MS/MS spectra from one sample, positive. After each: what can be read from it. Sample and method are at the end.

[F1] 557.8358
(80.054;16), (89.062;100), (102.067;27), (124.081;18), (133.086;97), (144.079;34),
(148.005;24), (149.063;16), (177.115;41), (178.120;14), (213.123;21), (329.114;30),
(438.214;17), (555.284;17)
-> By mass alone: 89.062 C4H9O2+. Formula: undetermined. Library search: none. Elutes at 241 s.

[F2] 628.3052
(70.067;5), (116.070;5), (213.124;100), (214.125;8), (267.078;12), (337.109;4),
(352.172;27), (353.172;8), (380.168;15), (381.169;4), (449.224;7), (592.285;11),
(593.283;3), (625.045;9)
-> Precursor loses 2 H2O to 592.285. By mass alone: 116.070 C5H10NO2+. Formula: undetermined. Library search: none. Elutes at 241 s.

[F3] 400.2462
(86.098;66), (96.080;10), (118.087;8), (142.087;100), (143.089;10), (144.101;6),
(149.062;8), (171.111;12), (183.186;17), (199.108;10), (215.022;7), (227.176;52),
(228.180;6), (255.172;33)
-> Ranked ion formulas (unconfirmed): C19H34N3O6+ (85% of fragment height). Top candidate: [M+H]+ of C19H33N3O6. Under C19H34N3O6+: main product ions: 255.172 C13H23N2O3+, 227.176 C12H23N2O2+, 199.108 C9H15N2O3+, 183.186 C11H23N2+, 149.062 C9H9O2+, 144.101 C7H14NO2+, 142.087 C7H12NO2+, 118.087 C5H12NO2+, 96.080 C6H10N+, 86.098 C5H12N+. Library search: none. Elutes at 247 s.

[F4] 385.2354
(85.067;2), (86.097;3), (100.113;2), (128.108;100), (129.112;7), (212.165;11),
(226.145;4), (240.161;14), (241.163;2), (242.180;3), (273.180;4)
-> Ranked ion formulas (unconfirmed): C19H33N2O6+ (86% of fragment height). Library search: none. Elutes at 250 s.

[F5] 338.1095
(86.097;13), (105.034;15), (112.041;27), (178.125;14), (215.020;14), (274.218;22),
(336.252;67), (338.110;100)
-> By mass alone: 112.041 C5H6NO2+, 86.097 C5H12N+. Formula: undetermined. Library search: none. Elutes at 252 s.

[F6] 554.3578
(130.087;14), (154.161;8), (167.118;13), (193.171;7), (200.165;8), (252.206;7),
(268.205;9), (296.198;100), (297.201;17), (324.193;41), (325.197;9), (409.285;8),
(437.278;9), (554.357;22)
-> By mass alone: 154.161 C10H20N+. Formula: undetermined. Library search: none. Elutes at 252 s.

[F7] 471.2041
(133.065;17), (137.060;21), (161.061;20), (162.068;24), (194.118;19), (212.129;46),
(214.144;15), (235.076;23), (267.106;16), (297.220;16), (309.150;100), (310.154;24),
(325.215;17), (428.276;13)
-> Best ion formula, uncertain: C24H32NaO8+. A better scan would help confirm this. Elutes at 268 s.
Annotated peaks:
- 133.065 C9H9O+
- 137.060 C8H9O2+
- 161.061 C10H9O2+
- 267.106 C10H19O8+

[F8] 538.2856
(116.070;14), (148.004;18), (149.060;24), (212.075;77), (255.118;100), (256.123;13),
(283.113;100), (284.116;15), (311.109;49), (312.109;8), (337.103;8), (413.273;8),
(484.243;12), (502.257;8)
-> The ion is C26H45NNaO7S+. A better scan would help confirm this. Elutes at 269 s.
Annotated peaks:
- 116.070 C5H10NO2+
- 149.060 C9H9O2+
- 311.109 C13H20NaO7+

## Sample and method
Organism: Homo sapiens
Acquired on: maXis
Preparation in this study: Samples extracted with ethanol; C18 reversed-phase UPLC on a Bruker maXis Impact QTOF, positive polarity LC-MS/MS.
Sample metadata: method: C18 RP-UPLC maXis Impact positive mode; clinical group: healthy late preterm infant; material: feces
